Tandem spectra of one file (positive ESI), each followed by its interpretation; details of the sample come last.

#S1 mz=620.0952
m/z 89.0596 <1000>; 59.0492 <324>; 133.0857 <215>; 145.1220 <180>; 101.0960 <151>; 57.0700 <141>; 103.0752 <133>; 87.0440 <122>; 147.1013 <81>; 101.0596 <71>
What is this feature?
By mass alone: 89.0596 C4H9O2+, 87.0440 C4H7O2+, 59.0492 C3H7O+, 57.0700 C4H9+. Formula candidates: C19H26NO22+ (score 0.11, explains 97%). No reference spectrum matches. Retention time: 1201 s.

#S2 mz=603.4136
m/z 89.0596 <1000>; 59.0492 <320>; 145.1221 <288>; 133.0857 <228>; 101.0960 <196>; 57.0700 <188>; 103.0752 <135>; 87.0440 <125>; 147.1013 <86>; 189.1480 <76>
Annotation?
By mass alone: 89.0596 C4H9O2+, 87.0440 C4H7O2+, 59.0492 C3H7O+, 57.0700 C4H9+. No confident formula. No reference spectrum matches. Retention time: 1201 s.

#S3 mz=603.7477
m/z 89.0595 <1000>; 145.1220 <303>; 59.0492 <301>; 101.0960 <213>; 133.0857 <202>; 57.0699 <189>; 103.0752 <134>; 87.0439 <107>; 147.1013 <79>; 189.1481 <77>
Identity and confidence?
By mass alone: 89.0595 C4H9O2+, 87.0439 C4H7O2+, 59.0492 C3H7O+, 57.0699 C4H9+. No confident formula. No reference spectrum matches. Retention time: 1203 s.

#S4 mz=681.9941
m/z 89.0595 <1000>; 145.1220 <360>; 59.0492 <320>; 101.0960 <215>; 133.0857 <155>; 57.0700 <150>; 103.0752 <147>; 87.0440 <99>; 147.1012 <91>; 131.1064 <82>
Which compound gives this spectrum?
By mass alone: 89.0595 C4H9O2+, 87.0440 C4H7O2+, 59.0492 C3H7O+, 57.0700 C4H9+. No confident formula. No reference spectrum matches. Retention time: 1203 s.

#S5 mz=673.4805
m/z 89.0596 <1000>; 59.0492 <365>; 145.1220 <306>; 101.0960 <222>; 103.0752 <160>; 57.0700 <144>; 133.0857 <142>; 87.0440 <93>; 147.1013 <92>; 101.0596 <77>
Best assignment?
By mass alone: 89.0596 C4H9O2+, 87.0440 C4H7O2+, 59.0492 C3H7O+, 57.0700 C4H9+. Formula candidates: C37H70O8P+ (score 0.46, explains 97%). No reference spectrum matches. Retention time: 1204 s.

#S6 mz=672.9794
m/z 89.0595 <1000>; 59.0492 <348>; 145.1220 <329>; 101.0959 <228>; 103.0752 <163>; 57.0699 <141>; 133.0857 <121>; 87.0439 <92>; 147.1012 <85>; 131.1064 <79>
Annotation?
By mass alone: 89.0595 C4H9O2+, 87.0439 C4H7O2+, 59.0492 C3H7O+, 57.0699 C4H9+. No confident formula. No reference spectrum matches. Retention time: 1204 s.

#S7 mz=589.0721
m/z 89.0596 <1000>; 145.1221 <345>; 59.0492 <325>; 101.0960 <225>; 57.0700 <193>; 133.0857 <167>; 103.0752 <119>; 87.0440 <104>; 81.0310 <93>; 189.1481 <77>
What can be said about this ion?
By mass alone: 89.0596 C4H9O2+, 87.0440 C4H7O2+, 59.0492 C3H7O+, 57.0700 C4H9+. No confident formula. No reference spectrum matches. Retention time: 1205 s.

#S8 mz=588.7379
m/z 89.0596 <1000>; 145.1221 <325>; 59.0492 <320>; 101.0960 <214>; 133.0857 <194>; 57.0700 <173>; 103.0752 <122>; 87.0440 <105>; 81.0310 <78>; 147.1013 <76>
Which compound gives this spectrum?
By mass alone: 101.0960 C6H13O+, 89.0596 C4H9O2+, 87.0440 C4H7O2+, 59.0492 C3H7O+, 57.0700 C4H9+. No confident formula. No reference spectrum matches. Retention time: 1205 s.

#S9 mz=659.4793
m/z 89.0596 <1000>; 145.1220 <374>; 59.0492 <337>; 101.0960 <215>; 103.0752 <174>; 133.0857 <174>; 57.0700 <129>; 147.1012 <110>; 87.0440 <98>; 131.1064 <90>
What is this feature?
By mass alone: 89.0596 C4H9O2+, 87.0440 C4H7O2+, 59.0492 C3H7O+, 57.0700 C4H9+. No confident formula. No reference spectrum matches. Retention time: 1206 s.

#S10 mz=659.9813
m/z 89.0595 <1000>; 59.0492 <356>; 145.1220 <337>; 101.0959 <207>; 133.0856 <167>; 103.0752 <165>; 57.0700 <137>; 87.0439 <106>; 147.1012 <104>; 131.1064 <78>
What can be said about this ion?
By mass alone: 89.0595 C4H9O2+, 87.0439 C4H7O2+, 59.0492 C3H7O+, 57.0700 C4H9+. No confident formula. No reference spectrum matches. Retention time: 1207 s.

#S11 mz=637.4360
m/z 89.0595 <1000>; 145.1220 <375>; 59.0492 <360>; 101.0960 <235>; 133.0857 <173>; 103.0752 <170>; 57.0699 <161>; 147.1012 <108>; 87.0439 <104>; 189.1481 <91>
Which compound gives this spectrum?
By mass alone: 89.0595 C4H9O2+, 87.0439 C4H7O2+, 59.0492 C3H7O+, 57.0699 C4H9+. No confident formula. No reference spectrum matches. Retention time: 1207 s.

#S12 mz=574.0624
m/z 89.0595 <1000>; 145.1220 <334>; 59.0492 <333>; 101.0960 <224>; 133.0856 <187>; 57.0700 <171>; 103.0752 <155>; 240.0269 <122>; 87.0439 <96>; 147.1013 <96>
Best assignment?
By mass alone: 89.0595 C4H9O2+, 87.0439 C4H7O2+, 59.0492 C3H7O+, 57.0700 C4H9+. No confident formula. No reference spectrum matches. Retention time: 1207 s.

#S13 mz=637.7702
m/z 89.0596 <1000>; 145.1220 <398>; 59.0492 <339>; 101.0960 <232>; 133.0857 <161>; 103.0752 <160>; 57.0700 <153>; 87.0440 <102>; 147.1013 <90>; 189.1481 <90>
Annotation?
By mass alone: 89.0596 C4H9O2+, 87.0440 C4H7O2+, 59.0492 C3H7O+, 57.0700 C4H9+. No confident formula. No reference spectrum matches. Retention time: 1208 s.

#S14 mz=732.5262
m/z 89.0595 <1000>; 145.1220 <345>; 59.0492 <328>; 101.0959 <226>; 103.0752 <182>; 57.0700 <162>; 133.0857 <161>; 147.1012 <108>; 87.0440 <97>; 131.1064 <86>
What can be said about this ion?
By mass alone: 89.0595 C4H9O2+, 87.0440 C4H7O2+, 59.0492 C3H7O+, 57.0700 C4H9+. Formula candidates: C39H74NO11+ (score 0.22, explains 100%). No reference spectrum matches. Retention time: 1208 s.

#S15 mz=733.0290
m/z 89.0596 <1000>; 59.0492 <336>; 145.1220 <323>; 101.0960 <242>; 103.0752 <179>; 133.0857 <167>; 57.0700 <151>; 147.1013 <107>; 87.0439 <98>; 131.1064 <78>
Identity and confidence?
By mass alone: 89.0596 C4H9O2+, 87.0439 C4H7O2+, 59.0492 C3H7O+, 57.0700 C4H9+. No confident formula. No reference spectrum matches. Retention time: 1209 s.

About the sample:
Mass spectrometer: Q Exactive HF
Preparation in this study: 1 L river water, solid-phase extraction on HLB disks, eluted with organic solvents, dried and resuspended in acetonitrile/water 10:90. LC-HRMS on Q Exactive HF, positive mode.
Material: river surface water
Extract: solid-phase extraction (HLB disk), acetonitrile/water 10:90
Setting: river, Luxembourg monitoring
Method: LC-HRMS Q Exactive HF, positive mode
Project: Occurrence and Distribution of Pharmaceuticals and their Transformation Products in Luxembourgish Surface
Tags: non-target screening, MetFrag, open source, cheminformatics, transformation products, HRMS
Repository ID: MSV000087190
